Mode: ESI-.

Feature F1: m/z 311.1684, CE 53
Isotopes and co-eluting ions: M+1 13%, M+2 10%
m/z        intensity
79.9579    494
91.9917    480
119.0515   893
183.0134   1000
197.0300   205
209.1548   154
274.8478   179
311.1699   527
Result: Ion formula C17H27O3S-; adduct and structure open. This scan alone may not settle the call. RT = 32.3 min

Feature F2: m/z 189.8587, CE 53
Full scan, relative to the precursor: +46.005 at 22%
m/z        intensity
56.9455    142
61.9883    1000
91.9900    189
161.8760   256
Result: Reads as inorganic or metal-containing ion. This scan alone may not settle the call. RT = 32.5 min

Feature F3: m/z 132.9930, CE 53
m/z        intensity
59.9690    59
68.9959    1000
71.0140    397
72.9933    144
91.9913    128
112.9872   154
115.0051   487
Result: Formula: undetermined. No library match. The spectrum may be mixed. RT = 32.5 min

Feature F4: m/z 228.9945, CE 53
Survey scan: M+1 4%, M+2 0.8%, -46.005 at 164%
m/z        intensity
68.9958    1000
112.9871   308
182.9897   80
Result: Tentative composition C4H3F6O4-. RT = 32.6 min.
Peak assignments: 68.9958 CF3- | 182.9897 C3HF6O2- (loss of CH2O2)

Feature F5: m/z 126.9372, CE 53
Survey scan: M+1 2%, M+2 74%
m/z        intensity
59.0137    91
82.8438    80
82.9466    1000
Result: Reads as inorganic or metal-containing ion. This scan alone may not settle the call. RT = 32.4 min

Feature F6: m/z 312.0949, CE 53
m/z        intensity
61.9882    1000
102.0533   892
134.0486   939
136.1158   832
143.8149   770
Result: Tentative composition C11H14N5O6-. RT = 32.3 min

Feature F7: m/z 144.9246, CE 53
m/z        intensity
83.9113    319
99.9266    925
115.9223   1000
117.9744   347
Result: Reads as inorganic or metal-containing ion. The spectrum may be mixed. RT = 32.6 min

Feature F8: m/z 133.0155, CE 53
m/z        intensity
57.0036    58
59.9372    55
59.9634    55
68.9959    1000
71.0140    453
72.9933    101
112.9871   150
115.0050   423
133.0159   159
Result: Mass differences fit H2O to 115.0050. Formula: undetermined. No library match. The spectrum may be mixed. RT = 32.4 min

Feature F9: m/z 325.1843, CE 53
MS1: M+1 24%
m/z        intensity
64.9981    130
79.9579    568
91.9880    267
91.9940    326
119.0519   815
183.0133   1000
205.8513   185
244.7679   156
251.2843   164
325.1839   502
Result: Likely formula C18H30O3S ([M-H]-, ion C18H29O3S-). Class: Benzene and substituted derivatives. This scan alone may not settle the call. RT = 32.4 min.
Peak assignments: 183.0133 C8H7O3S- | 325.1839 precursor
Ranked candidates for C18H30O3S [M-H]-: 4-dodecan-3-ylbenzenesulfonic acid, CCCCCCCCCC(CC)c1ccc(S(=O)(=O)O)cc1 (12%) | 2-dodecan-3-ylbenzenesulfonic acid, CCCCCCCCCC(CC)c1ccccc1S(=O)(=O)O (5%) | 4-dodecan-2-ylbenzenesulfonic acid, CCCCCCCCCCC(C)c1ccc(S(=O)(=O)O)cc1 (4%) | none of these (79%)

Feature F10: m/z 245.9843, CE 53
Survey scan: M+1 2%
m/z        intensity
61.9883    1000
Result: Formula candidates: C4H9NO7PS- 0.64. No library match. RT = 32.5 min

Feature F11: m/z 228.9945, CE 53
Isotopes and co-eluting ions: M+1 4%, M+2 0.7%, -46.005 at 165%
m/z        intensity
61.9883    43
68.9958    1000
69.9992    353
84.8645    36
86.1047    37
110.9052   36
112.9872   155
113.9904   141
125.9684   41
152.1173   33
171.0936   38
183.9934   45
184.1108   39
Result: Ion formula C4H3F6O4-; adduct and structure open. This scan alone may not settle the call. RT = 32.6 min.
Peak assignments: 68.9958 CF3-

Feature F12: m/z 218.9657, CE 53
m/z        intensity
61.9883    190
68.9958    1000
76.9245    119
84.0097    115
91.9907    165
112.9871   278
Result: Tentative composition C3H2ClF6O2-. RT = 32.5 min.
Peak assignments: 68.9958 CF3-

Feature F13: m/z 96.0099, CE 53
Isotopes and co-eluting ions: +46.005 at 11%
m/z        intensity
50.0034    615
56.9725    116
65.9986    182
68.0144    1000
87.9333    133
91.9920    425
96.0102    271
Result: Mass differences fit CO to 68.0144, CH2O to 65.9986, CH2O2 to 50.0034. Formula: undetermined. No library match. RT = 32.4 min

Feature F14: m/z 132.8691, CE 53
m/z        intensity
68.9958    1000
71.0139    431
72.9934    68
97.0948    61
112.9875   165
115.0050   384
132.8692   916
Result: Formula: undetermined. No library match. The spectrum may be mixed. RT = 32.5 min

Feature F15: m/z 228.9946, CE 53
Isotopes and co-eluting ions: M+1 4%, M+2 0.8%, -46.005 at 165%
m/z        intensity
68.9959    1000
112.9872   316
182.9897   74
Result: Tentative composition C4H3F6O4-. RT = 32.3 min.
Peak assignments: 68.9959 CF3- | 182.9897 C3HF6O2- (loss of CH2O2)

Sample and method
Acquired on: Thermo Q Exactive Orbitrap
Sample metadata: run type: pooled QC; chromatography: HILIC; Merck SeQuant ZIC-HILIC (150 x 2.1 mm, 5 µm); sample source: Quality Control; treatment group: Quality Control; material: Duodenum
Data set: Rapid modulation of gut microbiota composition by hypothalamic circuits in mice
